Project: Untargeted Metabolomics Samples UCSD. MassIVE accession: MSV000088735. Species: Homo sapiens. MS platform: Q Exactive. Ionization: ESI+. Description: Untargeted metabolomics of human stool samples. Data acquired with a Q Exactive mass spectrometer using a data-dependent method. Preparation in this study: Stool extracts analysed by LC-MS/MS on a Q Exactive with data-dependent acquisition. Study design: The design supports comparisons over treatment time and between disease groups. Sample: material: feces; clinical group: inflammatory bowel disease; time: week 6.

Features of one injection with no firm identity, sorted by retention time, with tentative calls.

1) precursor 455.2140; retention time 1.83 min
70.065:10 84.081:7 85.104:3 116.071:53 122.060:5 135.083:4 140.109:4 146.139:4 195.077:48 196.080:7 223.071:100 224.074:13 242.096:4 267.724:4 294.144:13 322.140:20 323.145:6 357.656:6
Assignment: Low-mass fragments fit 116.071 C5H10NO2+, 84.081 C5H10N+, 70.065 C4H8N+. Tentative formulas, best first: C20H31N4O8+ (score 0.22, explains 77%). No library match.

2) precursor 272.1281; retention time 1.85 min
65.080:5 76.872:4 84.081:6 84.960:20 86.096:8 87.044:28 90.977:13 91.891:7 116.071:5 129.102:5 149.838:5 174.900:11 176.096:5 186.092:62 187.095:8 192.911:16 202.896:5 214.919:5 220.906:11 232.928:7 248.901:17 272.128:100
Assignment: Best ion formula, uncertain: C16H18NO3+.

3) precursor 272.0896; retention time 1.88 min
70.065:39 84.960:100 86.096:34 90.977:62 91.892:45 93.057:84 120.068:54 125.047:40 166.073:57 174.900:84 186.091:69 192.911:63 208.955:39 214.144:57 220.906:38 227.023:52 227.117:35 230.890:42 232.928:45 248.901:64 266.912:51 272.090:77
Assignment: Best ion formula, uncertain: C10H19KNO5+. Another ion of the same compound would help confirm this. Much of the strong signal is not assigned to this ion.
